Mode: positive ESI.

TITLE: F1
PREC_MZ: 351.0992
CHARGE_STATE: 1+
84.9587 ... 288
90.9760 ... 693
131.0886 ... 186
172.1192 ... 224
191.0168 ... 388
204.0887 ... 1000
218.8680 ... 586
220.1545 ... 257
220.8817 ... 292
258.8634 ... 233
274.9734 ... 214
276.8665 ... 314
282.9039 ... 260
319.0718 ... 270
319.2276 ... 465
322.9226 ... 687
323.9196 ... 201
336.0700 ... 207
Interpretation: Losses from the precursor: CH4O to 319.0718. Eluted at 857 s.

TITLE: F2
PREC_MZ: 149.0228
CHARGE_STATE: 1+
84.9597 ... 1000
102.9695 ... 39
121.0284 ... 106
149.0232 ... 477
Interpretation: Ion formula C8H5O3+; adduct and structure open. May be an in-source fragment. Some main peaks are unassigned, so the spectrum may be mixed. Eluted at 862 s.

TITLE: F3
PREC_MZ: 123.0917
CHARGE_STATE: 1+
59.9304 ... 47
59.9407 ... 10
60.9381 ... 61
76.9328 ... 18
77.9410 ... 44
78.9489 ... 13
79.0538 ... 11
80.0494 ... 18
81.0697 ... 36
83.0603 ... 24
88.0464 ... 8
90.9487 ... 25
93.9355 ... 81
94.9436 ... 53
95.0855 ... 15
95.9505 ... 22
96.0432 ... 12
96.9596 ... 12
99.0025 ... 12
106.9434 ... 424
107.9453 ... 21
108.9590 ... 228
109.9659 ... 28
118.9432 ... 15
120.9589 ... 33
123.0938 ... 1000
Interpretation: No confident match or formula. Eluted at 887 s.

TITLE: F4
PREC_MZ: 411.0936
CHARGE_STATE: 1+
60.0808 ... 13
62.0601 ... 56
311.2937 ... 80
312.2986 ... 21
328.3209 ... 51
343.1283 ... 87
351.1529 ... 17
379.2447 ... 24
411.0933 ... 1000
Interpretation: No annotation. Eluted at 915 s.

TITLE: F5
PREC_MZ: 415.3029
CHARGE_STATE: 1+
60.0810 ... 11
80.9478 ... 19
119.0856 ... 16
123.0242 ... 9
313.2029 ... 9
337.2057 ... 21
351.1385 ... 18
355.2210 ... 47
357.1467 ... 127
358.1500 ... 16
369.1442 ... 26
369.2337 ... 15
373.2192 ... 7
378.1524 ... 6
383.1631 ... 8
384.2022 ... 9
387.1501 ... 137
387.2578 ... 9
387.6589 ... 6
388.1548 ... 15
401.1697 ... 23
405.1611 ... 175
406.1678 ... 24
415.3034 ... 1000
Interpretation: No confident match or formula. Eluted at 918 s.

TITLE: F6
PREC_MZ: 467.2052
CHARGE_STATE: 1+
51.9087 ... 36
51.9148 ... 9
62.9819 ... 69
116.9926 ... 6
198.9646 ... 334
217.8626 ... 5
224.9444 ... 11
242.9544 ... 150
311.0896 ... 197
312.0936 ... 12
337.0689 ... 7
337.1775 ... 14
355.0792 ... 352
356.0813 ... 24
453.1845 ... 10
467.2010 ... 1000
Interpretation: Tentative formulas, best first: C21H32N4O6P+ 0.10. Eluted at 943 s.

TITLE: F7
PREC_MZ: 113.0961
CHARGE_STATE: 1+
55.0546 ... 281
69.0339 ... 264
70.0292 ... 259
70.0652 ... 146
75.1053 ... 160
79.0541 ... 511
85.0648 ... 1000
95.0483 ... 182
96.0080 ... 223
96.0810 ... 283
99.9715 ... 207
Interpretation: Losses from the precursor: C2H4 to 85.0648. Eluted at 962 s.

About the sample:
Source given for the study: Mus musculus
Instrument: Q Exactive HF
Study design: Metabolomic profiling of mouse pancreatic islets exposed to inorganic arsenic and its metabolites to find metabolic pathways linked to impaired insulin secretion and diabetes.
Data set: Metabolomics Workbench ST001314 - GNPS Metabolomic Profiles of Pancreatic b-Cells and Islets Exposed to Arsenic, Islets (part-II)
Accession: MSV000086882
